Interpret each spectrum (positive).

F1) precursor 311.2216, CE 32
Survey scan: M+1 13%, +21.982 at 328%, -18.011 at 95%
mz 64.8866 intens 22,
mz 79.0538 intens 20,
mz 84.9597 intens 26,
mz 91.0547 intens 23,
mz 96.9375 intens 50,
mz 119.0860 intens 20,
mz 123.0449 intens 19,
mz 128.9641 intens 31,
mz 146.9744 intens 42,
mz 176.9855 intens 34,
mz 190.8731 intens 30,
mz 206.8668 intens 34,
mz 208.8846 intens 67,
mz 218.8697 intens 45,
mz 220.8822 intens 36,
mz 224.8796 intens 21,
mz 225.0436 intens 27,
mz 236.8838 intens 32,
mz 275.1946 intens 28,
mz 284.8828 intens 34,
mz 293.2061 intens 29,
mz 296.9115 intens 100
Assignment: Ion formula C18H31O4+; adduct and structure open. A better scan would help confirm this. Much of the strong signal is not assigned to this ion. tR 11.0 min.

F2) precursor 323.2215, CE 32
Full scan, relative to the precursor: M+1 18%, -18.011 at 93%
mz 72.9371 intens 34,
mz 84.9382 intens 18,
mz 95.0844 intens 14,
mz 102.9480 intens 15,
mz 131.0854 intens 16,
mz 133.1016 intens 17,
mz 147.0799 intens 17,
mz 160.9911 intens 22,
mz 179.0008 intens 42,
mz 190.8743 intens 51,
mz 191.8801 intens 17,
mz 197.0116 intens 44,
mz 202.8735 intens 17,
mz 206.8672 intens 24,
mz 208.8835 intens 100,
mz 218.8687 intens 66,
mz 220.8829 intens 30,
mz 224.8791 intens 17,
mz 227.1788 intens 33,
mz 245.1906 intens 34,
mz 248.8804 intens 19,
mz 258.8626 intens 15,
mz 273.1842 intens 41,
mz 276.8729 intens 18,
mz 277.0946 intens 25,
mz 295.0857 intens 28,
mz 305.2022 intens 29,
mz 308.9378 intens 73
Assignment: Ion formula C19H31O4+; adduct and structure open. A better scan would help confirm this. Much of the strong signal is not assigned to this ion. tR 11.0 min.

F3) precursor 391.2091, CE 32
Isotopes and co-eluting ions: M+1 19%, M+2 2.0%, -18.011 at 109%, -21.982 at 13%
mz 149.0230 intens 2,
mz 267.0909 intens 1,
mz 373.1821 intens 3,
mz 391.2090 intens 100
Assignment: Ion formula probably C20H32NaO6+. A better scan would help confirm this. tR 10.9 min.

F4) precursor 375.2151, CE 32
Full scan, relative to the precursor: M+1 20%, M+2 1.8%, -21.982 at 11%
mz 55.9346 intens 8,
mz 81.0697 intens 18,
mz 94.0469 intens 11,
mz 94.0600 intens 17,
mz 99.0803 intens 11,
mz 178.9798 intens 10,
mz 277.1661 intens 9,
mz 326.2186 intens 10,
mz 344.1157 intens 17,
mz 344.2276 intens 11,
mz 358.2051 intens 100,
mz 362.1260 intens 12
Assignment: Ion formula C20H32NaO5+; adduct and structure open. A better scan would help confirm this. Much of the strong signal is not assigned to this ion. tR 11.0 min.

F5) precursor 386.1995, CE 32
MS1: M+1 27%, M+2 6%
mz 79.0545 intens 13 C6H7+,
mz 81.0701 intens 18 C6H9+,
mz 91.0545 intens 24 C7H7+,
mz 93.0702 intens 15 C7H9+,
mz 95.0860 intens 12 C7H11+,
mz 99.0806 intens 10 C6H11O+,
mz 105.0699 intens 24 C8H9+,
mz 107.0855 intens 15 C8H11+,
mz 109.1016 intens 9 C8H13+,
mz 117.0700 intens 28 C9H9+,
mz 119.0857 intens 16 C9H11+,
mz 121.1018 intens 12 C9H13+,
mz 122.0272 intens 100 C3H8NO2S+,
mz 129.0705 intens 12 C10H9+,
mz 131.0860 intens 43 C10H11+,
mz 133.1006 intens 13 C10H13+,
mz 145.1017 intens 22 C11H13+,
mz 147.1169 intens 26 C11H15+,
mz 159.0816 intens 9 C11H11O+,
mz 159.1180 intens 11,
mz 169.1016 intens 9 C13H13+,
mz 185.1330 intens 12 C14H17+,
mz 187.1487 intens 45 C14H19+ (loss of C5H13NO5S),
mz 201.1650 intens 12,
mz 229.1604 intens 11,
mz 247.1692 intens 30 C16H23O2+ (loss of C3H9NO3S),
mz 354.1767 intens 12,
mz 386.2003 intens 33 precursor
Assignment: Likely formula C19H31NO5S ([M+H]+, ion C19H32NO5S+). tR 11.0 min.
Possible structures for C19H31NO5S [M+H]+ (probability): CC1CCCC=CC2CCCC2C(O)C(SCC(N)C(=O)O)CC(=O)O1 (in silico) 0.13; none of these 0.87

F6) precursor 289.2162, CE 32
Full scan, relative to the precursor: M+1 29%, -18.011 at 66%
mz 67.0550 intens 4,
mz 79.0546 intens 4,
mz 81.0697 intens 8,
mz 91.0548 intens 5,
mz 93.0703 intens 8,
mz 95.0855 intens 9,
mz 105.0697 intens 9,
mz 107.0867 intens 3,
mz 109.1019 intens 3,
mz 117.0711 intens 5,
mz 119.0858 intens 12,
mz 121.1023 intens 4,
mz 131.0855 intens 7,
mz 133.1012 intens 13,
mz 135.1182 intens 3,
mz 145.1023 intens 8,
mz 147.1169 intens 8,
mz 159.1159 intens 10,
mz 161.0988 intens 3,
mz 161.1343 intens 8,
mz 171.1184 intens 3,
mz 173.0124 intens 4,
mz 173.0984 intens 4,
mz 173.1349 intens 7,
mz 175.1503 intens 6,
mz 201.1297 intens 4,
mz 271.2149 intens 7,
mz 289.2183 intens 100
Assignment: By mass alone: 147.1169 C11H15+, 133.1012 C10H13+, 131.0855 C10H11+, 119.0858 C9H11+, 105.0697 C8H9+, 95.0855 C7H11+, 93.0703 C7H9+, 91.0548 C7H7+, 81.0697 C6H9+, 79.0546 C6H7+. tR 11.0 min.

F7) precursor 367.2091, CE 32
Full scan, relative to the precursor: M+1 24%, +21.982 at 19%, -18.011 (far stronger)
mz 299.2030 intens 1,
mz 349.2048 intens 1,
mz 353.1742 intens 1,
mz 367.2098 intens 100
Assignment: Ion formula probably C18H32NaO6+. A better scan would help confirm this. tR 11.0 min.

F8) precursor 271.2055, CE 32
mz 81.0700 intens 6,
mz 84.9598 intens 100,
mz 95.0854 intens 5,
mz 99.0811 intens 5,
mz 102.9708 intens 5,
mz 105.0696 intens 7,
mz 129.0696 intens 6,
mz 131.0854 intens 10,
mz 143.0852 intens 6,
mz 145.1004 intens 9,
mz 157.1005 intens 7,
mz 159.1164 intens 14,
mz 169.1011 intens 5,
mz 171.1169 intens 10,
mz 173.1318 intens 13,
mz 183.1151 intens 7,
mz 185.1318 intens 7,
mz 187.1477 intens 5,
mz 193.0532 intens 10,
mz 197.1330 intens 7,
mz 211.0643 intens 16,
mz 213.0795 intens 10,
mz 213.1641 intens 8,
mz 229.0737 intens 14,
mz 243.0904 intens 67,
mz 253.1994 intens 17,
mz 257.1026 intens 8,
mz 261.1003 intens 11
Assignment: Ion formula C19H27O+; adduct and structure open. A better scan would help confirm this. The spectrum may be mixed. tR 10.9 min.

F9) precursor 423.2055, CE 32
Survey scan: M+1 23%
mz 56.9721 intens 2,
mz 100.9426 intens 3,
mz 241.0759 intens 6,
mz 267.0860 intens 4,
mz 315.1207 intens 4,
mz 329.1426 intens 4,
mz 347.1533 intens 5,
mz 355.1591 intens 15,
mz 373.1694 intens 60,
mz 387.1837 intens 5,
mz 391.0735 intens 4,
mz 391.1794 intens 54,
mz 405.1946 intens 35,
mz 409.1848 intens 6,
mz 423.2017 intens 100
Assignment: Losses from the precursor: H2O to 405.1946, CH4O to 391.1794. Formula candidates: C19H37O6P2+ (75% of fragment height). The first would be C19H36O6P2 as [M+H]+. Under C19H37O6P2+: peaks explained: 405.1946 C19H35O5P2+, 391.1794 C18H33O5P2+, 387.1837 C19H33O4P2+, 373.1694 C18H31O4P2+, 355.1591 C18H29O3P2+, 347.1533 C16H29O4P2+, 329.1426 C16H27O3P2+, 241.0759 C8H19O4P2+. tR 11.0 min.

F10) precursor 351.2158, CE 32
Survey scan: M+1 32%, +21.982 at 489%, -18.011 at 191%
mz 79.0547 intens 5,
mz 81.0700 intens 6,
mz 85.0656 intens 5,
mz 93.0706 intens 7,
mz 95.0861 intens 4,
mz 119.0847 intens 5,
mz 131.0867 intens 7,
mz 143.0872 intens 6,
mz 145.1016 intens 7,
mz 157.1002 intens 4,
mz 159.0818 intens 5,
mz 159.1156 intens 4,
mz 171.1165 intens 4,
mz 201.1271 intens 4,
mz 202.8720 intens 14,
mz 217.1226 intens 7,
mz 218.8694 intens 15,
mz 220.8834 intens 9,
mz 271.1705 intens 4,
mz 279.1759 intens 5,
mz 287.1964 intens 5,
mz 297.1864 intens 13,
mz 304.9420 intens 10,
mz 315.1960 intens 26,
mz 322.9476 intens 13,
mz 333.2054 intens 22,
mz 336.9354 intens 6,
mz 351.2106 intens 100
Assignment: Losses from the precursor: H2O to 333.2054, 2 H2O to 315.1960. By mass alone: 171.1165 C13H15+, 145.1016 C11H13+, 95.0861 C7H11+, 93.0706 C7H9+, 81.0700 C6H9+, 79.0547 C6H7+. tR 11.0 min.

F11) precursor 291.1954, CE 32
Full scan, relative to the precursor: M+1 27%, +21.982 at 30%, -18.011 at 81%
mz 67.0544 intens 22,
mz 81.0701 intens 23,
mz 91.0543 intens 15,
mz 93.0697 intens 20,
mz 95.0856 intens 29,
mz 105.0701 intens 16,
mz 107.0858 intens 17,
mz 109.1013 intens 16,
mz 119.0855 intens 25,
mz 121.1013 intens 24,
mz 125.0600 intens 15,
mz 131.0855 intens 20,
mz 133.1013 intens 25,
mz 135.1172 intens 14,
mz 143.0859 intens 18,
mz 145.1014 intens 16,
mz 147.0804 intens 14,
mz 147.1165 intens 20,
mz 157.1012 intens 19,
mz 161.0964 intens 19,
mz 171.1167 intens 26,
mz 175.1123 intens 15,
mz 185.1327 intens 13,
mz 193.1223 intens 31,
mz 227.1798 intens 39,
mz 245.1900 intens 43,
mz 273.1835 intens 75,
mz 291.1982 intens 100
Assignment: Losses from the precursor: CH2O2 to 245.1900, CH2O2 + H2O to 227.1798. By mass alone: 171.1167 C13H15+, 157.1012 C12H13+, 147.1165 C11H15+, 145.1014 C11H13+, 143.0859 C11H11+, 135.1172 C10H15+, 133.1013 C10H13+, 131.0855 C10H11+, 125.0600 C7H9O2+, 121.1013 C9H13+, 119.0855 C9H11+, 109.1013 C8H13+, 107.0858 C8H11+, 105.0701 C8H9+, 95.0856 C7H11+, 93.0697 C7H9+, 91.0543 C7H7+, 81.0701 C6H9+, 67.0544 C5H7+. tR 11.0 min.

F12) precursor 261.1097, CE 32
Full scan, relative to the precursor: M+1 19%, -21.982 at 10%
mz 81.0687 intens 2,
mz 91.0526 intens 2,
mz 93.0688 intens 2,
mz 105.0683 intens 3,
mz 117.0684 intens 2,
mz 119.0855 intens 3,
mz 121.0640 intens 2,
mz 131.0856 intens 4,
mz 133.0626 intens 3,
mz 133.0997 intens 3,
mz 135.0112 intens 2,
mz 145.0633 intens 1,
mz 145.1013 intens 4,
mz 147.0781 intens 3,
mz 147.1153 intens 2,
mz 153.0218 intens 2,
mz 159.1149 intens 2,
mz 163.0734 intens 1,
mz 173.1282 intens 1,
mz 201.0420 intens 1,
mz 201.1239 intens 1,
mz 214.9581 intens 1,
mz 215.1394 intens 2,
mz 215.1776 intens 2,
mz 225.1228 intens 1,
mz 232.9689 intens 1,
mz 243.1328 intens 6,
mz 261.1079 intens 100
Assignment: By mass alone: 145.1013 C11H13+, 131.0856 C10H11+, 119.0855 C9H11+. tR 11.0 min.

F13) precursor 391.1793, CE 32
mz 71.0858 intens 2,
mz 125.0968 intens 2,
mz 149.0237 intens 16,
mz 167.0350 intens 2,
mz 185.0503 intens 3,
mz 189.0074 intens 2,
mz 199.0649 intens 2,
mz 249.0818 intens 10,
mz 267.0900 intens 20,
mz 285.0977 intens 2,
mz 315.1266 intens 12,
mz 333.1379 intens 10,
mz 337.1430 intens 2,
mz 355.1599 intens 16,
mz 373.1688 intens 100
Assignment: Losses from the precursor: H2O to 373.1688. Formula candidates: C19H27N4O3S+ (78% of fragment height). The spectrum may be mixed. tR 11.0 min.

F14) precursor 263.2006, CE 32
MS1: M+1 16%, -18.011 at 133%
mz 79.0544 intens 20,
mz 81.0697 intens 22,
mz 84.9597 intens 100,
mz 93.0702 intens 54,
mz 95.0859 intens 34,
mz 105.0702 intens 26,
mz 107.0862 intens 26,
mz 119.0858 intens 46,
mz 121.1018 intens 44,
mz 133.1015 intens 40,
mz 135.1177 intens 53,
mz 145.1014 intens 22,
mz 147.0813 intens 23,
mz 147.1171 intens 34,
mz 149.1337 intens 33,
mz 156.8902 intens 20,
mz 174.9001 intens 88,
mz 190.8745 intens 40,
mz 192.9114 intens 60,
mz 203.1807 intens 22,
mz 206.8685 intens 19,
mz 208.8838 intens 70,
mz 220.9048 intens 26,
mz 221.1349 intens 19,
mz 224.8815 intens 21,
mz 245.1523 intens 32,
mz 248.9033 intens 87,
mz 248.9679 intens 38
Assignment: Losses from the precursor: C2H4O2 to 203.1807. By mass alone: 147.1171 C11H15+, 145.1014 C11H13+, 133.1015 C10H13+, 121.1018 C9H13+, 119.0858 C9H11+, 107.0862 C8H11+, 105.0702 C8H9+, 95.0859 C7H11+, 93.0702 C7H9+, 81.0697 C6H9+, 79.0544 C6H7+. tR 11.0 min.

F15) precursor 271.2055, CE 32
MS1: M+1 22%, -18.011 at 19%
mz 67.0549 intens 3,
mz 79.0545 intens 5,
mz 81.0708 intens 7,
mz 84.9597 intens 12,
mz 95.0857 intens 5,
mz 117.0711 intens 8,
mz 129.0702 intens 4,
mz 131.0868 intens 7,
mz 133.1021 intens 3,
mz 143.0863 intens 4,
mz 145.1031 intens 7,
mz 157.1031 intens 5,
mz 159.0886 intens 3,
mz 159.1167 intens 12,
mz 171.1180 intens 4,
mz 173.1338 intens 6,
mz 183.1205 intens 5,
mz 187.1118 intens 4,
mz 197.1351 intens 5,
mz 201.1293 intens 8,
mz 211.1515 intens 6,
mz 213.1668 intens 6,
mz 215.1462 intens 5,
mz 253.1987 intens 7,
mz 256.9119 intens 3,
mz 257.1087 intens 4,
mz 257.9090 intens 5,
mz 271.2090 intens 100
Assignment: By mass alone: 159.1167 C12H15+, 129.0702 C10H9+, 95.0857 C7H11+, 79.0545 C6H7+, 67.0549 C5H7+. tR 11.0 min.

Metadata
Mass spectrometer: Thermo Q Exactive HF-X Orbitrap
Study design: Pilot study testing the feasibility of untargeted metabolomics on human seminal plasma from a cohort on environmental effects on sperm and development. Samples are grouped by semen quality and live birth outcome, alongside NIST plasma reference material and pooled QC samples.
Run type: pooled QC
This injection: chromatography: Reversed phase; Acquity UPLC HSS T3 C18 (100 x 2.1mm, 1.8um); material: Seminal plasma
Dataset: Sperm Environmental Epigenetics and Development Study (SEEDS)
